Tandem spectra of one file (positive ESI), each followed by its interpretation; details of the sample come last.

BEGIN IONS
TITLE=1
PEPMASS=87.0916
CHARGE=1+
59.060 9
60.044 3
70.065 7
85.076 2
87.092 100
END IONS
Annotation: Tentatively Piperazine, C1CNCCN1 or a related isomer (C4H10N2, [M+H]+). Confidence 0.52. RT 5.3 min. Collision energy 35.
Possible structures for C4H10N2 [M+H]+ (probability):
- Piperazine, C1CNCCN1 (0.47)
- other (0.53)
Assigned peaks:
- 59.060 C2H7N2+
- 70.065 C4H8N+
- 87.092 C4H11N2+ precursor

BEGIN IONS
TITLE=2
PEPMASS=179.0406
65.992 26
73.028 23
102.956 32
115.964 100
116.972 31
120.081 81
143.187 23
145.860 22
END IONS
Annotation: Unassigned. RT 5.3 min. Collision energy 35.

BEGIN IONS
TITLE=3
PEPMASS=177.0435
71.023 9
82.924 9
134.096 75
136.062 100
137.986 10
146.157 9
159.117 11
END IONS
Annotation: Unknown. RT 5.3 min. Collision energy 35.

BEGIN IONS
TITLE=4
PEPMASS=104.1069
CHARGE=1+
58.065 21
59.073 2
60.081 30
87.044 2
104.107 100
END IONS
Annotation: [M]+ of C5H14NO, probably Choline, C[N+](C)(C)CCO. Class: Organonitrogen compounds. Confidence 0.72. RT 5.3 min. Collision energy 35.
Possible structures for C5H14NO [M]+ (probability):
- Choline, C[N+](C)(C)CCO (0.72)
- other (0.28)
Assigned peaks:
- 58.065 C3H8N+ dimethyliminium
- 60.081 C3H10N+ protonated trimethylamine
- 104.107 C5H14NO+ precursor

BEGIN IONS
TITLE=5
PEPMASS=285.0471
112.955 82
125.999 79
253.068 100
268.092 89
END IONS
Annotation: Ion formula probably C10H13N4O2S2+. This scan alone may not settle the call. Some main peaks are unassigned, so the spectrum may be mixed. RT 5.3 min. Collision energy 35.

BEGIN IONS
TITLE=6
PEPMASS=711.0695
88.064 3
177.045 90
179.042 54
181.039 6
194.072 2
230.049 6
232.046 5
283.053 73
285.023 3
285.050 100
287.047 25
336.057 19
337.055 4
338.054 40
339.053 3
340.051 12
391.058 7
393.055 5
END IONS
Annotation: No annotation. RT 5.3 min. Collision energy 35.

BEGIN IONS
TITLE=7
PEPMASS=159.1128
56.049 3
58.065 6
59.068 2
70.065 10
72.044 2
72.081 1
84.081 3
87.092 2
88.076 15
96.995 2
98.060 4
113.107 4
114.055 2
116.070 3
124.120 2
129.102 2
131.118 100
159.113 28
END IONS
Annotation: [M+H]+ of C7H14N2O2, probably 4-(2-hydroxyethyl)piperazine-1-carbaldehyde, O=CN1CCN(CCO)CC1. Class: Diazinanes. Confidence 0.74. RT 5.3 min. Collision energy 35.
Possible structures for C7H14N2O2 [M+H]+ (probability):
- 4-(2-hydroxyethyl)piperazine-1-carbaldehyde, O=CN1CCN(CCO)CC1 (0.74)
- 1-(2-hydroxyethyl)-3-methylpiperazin-2-one, CC1NCCN(CCO)C1=O (0.03)
- other (0.23)
Assigned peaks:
- 58.065 C3H8N+
- 70.065 C4H8N+
- 88.076 C4H10NO+
- 98.060 C5H8NO+
- 131.118 C6H15N2O+
- 159.113 C7H15N2O2+ precursor

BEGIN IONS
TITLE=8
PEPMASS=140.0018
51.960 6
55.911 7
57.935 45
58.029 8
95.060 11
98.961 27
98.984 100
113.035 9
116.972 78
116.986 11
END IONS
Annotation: Likely inorganic or metal-containing ion. Confidence 0.80. RT 5.4 min. Collision energy 35.

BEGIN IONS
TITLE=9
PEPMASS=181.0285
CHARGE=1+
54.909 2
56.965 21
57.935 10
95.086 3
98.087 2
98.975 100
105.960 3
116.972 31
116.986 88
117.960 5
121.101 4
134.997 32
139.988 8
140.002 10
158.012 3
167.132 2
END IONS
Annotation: Likely inorganic or metal-containing ion. Confidence 0.80. RT 5.4 min. Collision energy 35.

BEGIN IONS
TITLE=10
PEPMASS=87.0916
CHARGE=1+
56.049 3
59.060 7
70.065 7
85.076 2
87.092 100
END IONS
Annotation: [M+H]+ of C4H10N2, probably Piperazine, C1CNCCN1. Confidence 0.80. RT 5.4 min. Collision energy 35.
Possible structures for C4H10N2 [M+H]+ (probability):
- Piperazine, C1CNCCN1 (0.80)
- other (0.20)
Assigned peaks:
- 56.049 C3H6N+
- 59.060 C2H7N2+
- 70.065 C4H8N+
- 87.092 C4H11N2+ precursor

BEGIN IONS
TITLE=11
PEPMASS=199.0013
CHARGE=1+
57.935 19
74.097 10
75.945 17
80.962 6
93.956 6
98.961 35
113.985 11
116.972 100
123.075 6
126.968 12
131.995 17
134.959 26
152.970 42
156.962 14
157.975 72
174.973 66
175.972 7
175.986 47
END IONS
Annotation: Likely inorganic or metal-containing ion. Confidence 0.80. RT 5.4 min. Collision energy 35.

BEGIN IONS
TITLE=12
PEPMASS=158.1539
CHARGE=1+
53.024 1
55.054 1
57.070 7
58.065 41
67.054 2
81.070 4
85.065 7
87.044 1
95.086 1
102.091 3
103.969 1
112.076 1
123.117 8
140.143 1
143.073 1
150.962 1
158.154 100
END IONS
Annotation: Tentatively 2,2,6,6-Tetramethyl-4-piperidinol, CC1(C)CC(O)CC(C)(C)N1 or a related isomer (C9H19NO, [M+H]+). Confidence 0.52. RT 5.4 min. Collision energy 35.
Possible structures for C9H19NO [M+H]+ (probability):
- 2,2,6,6-Tetramethyl-4-piperidinol, CC1(C)CC(O)CC(C)(C)N1 (0.44)
- other (0.56)
Assigned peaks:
- 57.070 C4H9+
- 58.065 C3H8N+
- 67.054 C5H7+
- 81.070 C6H9+
- 85.065 C5H9O+
- 102.091 C5H12NO+
- 123.117 C9H15+
- 158.154 C9H20NO+ precursor

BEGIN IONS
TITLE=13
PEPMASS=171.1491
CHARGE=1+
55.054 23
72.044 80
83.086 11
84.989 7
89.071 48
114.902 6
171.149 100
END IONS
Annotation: Ion C9H19N2O+, likely [M+H]+ of C9H18N2O; structure open. Confidence 0.89. RT 5.4 min. Collision energy 35.
Possible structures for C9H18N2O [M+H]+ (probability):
- 3-Cyclohexyl-1,1-dimethylurea, CN(C)C(=O)NC1CCCCC1 (0.14)
- other (0.86)
Assigned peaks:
- 55.054 C4H7+
- 72.044 C3H6NO+
- 83.086 C6H11+
- 89.071 C3H9N2O+
- 171.149 C9H19N2O+ precursor

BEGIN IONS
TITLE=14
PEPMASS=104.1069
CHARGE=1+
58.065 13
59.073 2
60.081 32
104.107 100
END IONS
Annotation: [M]+ of C5H14NO, probably Choline, C[N+](C)(C)CCO. Class: Organonitrogen compounds. Confidence 0.72. RT 5.4 min. Collision energy 35.
Possible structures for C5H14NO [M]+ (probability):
- Choline, C[N+](C)(C)CCO (0.72)
- other (0.28)
Assigned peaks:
- 58.065 C3H8N+ dimethyliminium
- 60.081 C3H10N+ protonated trimethylamine
- 104.107 C5H14NO+ precursor

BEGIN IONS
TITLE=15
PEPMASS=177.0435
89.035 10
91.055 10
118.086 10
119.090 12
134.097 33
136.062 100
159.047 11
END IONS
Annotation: No confident match or formula. RT 5.4 min. Collision energy 35.

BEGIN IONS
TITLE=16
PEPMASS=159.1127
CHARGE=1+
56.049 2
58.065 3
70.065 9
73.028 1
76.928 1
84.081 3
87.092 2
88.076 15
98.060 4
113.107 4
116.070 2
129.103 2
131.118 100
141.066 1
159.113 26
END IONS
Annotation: [M+H]+ of C7H14N2O2, probably 4-(2-hydroxyethyl)piperazine-1-carbaldehyde, O=CN1CCN(CCO)CC1. Class: Diazinanes. Confidence 0.74. RT 5.4 min. Collision energy 35.
Possible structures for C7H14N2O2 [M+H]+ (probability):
- 4-(2-hydroxyethyl)piperazine-1-carbaldehyde, O=CN1CCN(CCO)CC1 (0.74)
- 1-(2-hydroxyethyl)-3-methylpiperazin-2-one, CC1NCCN(CCO)C1=O (0.03)
- other (0.23)
Assigned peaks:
- 70.065 C4H8N+
- 88.076 C4H10NO+
- 98.060 C5H8NO+
- 131.118 C6H15N2O+
- 159.113 C7H15N2O2+ precursor

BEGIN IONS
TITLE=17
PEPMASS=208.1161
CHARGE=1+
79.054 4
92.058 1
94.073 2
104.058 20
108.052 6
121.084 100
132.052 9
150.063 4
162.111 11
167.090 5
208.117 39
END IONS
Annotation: Ion formula C11H15N2O2+; adduct and structure open. The selected precursor is its M+1 isotope peak. RT 5.4 min. Collision energy 35.

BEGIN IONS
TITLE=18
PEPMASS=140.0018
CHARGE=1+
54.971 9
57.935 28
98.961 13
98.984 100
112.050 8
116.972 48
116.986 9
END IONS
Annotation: Likely inorganic or metal-containing ion. Confidence 0.80. RT 5.4 min. Collision energy 35.

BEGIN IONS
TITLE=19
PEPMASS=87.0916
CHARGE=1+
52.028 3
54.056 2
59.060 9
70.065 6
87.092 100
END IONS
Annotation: Ion C4H11N2+, likely [M+H]+ of C4H10N2; structure open. Confidence 0.71. RT 5.4 min. Collision energy 35.
Possible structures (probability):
- 2-ethylaziridin-1-amine, CCC1CN1N as [M+H]+ (0.06)
- (3-methylaziridin-2-yl)methanamine, CC1NC1CN as [M+H]+ (0.04)
- 1-methylazetidin-1-ium-1-amine, C[N+]1(N)CCC1 as [M]+ (0.04)
- other (0.86)
Assigned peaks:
- 59.060 C2H7N2+
- 70.065 C4H8N+
- 87.092 C4H11N2+ precursor

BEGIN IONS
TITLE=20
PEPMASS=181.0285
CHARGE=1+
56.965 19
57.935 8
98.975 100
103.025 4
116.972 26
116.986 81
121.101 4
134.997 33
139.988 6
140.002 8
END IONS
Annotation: Likely inorganic or metal-containing ion. Confidence 0.80. The spectrum may be mixed. RT 5.4 min. Collision energy 35.

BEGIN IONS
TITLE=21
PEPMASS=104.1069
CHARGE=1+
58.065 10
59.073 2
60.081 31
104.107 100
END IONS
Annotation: [M]+ of C5H14NO, probably Choline, C[N+](C)(C)CCO. Class: Organonitrogen compounds. Confidence 0.72. RT 5.5 min. Collision energy 35.
Possible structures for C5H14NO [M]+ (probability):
- Choline, C[N+](C)(C)CCO (0.72)
- other (0.28)
Assigned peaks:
- 58.065 C3H8N+ dimethyliminium
- 60.081 C3H10N+ protonated trimethylamine
- 104.107 C5H14NO+ precursor

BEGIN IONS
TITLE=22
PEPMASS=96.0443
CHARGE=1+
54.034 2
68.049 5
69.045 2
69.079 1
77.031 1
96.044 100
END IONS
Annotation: Ion C5H6NO+, likely [M+H]+ of C5H5NO; structure open. Confidence 0.73. RT 5.5 min. Collision energy 35.
Assigned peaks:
- 54.034 C3H4N+
- 68.049 C4H6N+
- 96.044 C5H6NO+ precursor

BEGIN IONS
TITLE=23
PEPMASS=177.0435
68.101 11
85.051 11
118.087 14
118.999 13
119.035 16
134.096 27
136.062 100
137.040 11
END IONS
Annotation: Unknown. RT 5.5 min. Collision energy 35.

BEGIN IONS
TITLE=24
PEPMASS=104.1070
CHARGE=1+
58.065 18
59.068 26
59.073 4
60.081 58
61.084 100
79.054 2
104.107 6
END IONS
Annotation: Best structure, with high confidence: Choline, C[N+](C)(C)CCO (C5H14NO, [M]+). Some main peaks are unassigned, so the spectrum may be mixed. RT 5.5 min. Collision energy 35.

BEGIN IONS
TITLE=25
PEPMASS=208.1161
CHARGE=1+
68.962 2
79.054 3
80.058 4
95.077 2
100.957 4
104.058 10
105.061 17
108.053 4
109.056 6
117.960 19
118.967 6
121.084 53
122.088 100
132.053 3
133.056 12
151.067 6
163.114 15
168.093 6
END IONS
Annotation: Ion formula probably C11H15N2O2+. The selected precursor is its M+1 isotope peak. RT 5.5 min. Collision energy 35.

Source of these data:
Sample origin: Homo sapiens
Acquired on: Thermo Orbitrap Fusion Lumos Tribrid
Method: HILIC positive mode
Material: pre-infusion CD19 CAR-T cells
Clinical group: leukemia
Sample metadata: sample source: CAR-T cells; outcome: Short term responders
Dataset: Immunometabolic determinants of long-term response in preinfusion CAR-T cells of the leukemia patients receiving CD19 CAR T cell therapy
